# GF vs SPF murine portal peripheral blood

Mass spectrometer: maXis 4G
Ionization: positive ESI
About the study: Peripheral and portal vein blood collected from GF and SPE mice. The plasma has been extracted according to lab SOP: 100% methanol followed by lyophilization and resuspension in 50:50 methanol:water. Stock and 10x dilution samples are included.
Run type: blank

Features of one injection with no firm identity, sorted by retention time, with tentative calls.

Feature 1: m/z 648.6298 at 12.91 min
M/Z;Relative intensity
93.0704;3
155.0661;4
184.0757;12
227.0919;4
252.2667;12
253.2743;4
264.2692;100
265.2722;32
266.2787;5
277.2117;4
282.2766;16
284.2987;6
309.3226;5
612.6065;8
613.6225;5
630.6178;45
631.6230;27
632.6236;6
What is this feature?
Composition C42H82NO3+; not identified further. This scan alone may not settle the call.

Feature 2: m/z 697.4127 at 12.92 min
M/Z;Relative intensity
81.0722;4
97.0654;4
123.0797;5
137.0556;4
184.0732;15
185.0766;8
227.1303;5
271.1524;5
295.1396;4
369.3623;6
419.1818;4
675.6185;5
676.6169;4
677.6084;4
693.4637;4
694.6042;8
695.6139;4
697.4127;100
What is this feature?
Unknown.

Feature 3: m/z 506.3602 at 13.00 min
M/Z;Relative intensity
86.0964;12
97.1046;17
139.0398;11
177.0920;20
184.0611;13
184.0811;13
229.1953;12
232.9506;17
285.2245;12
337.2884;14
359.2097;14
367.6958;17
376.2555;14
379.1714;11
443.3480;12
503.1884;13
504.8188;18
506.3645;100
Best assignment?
Best ion formula, uncertain: C26H53NO6P+.

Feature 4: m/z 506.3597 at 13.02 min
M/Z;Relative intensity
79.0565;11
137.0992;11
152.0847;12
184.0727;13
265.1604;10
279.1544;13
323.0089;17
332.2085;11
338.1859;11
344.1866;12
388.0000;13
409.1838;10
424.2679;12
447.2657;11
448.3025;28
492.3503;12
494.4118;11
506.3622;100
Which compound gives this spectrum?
Best ion formula, uncertain: C26H53NO6P+.

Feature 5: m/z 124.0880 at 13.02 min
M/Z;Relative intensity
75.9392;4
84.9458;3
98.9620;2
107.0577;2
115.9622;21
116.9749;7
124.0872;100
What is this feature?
Best ion formula, uncertain: C6H10N3+.

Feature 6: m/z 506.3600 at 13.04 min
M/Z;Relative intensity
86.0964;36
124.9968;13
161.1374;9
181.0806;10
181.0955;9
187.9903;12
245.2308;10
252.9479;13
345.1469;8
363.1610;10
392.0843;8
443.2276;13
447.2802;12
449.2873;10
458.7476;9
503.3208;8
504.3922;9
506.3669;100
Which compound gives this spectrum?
C26H53NO6P+; most likely C26H52NO6P as [M+H]+. No structure assigned.

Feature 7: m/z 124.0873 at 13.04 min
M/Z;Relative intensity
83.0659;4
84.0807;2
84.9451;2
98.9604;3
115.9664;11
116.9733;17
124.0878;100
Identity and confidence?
Best ion formula, uncertain: C6H10N3+.

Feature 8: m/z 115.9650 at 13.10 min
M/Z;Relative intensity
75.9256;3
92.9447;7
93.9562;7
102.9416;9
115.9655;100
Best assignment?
Reads as inorganic or metal-containing ion.

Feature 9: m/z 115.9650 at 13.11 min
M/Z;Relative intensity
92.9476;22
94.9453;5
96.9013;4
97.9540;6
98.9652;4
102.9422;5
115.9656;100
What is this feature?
Reads as inorganic or metal-containing ion.

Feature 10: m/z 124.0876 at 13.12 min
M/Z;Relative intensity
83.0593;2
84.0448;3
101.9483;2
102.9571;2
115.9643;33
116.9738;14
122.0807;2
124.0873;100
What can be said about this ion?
Best ion formula, uncertain: C6H10N3+. This scan alone may not settle the call.

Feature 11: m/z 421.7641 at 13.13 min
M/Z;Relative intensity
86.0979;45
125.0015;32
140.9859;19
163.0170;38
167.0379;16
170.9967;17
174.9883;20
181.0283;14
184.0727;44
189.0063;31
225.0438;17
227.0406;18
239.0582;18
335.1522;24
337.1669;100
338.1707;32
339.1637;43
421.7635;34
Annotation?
Not annotated.

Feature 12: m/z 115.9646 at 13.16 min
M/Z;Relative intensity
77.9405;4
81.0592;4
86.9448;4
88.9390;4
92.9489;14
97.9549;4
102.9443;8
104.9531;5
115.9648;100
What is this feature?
Reads as inorganic or metal-containing ion.

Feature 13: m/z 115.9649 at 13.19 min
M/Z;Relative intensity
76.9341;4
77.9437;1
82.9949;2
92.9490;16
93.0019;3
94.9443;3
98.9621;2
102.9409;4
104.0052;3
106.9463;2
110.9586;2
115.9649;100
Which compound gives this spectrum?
Reads as inorganic or metal-containing ion.

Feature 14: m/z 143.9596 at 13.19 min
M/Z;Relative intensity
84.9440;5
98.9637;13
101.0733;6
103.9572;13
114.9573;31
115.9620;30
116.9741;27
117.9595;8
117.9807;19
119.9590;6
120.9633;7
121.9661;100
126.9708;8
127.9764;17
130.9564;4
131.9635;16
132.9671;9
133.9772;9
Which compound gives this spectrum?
Reads as inorganic or metal-containing ion.

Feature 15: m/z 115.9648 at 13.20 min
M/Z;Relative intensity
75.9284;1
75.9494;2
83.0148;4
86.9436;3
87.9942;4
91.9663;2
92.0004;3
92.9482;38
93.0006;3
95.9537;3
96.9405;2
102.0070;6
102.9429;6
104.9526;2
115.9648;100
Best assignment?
Reads as inorganic or metal-containing ion.

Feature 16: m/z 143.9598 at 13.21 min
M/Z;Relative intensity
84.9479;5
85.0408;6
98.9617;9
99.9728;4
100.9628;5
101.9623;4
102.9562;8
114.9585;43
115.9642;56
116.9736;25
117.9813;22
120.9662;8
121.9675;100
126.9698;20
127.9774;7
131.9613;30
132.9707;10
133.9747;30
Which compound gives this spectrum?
Reads as inorganic or metal-containing ion.

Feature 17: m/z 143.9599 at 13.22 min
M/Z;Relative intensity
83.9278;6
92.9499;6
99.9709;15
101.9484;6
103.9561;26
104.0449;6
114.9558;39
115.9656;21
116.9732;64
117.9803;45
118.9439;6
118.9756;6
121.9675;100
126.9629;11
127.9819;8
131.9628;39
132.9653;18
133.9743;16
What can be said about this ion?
Reads as inorganic or metal-containing ion.

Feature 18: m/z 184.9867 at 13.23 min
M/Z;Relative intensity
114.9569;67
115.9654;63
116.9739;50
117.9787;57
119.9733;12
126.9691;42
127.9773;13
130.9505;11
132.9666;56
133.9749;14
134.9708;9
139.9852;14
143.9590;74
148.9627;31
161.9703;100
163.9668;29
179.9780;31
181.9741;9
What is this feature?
Reads as inorganic or metal-containing ion.

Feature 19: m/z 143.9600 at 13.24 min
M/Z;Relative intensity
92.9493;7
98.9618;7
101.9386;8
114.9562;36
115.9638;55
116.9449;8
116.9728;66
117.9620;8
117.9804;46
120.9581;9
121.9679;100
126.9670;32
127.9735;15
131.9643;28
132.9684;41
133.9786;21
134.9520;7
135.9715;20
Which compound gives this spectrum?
Reads as inorganic or metal-containing ion.

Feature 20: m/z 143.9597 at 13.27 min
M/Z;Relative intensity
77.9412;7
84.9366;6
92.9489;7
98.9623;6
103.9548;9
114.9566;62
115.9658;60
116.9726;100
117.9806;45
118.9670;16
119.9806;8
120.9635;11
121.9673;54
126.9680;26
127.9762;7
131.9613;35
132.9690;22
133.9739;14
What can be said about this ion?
Reads as inorganic or metal-containing ion.

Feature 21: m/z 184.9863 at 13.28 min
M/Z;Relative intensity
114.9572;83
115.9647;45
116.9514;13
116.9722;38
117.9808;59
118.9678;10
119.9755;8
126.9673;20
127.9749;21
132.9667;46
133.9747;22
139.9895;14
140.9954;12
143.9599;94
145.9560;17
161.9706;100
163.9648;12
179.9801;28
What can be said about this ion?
Reads as inorganic or metal-containing ion.

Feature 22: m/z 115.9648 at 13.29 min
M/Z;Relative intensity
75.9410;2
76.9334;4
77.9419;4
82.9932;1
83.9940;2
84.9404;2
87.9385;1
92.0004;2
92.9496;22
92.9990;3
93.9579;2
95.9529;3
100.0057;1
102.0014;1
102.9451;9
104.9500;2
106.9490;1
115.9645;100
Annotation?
Reads as inorganic or metal-containing ion.

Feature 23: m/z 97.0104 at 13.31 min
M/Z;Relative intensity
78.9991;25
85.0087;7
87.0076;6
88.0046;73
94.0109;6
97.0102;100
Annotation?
Precursor loses H2O to 78.9991.

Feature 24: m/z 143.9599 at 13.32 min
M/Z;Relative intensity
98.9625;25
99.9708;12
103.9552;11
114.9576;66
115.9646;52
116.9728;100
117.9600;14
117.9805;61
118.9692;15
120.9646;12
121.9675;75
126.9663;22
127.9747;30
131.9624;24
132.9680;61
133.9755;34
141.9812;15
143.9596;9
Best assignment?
Reads as inorganic or metal-containing ion.

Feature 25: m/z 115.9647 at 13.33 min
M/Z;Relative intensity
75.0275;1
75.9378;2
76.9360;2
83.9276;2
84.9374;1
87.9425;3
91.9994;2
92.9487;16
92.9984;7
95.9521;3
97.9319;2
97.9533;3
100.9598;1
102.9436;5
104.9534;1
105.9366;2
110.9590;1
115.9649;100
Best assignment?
Reads as inorganic or metal-containing ion. This scan alone may not settle the call.
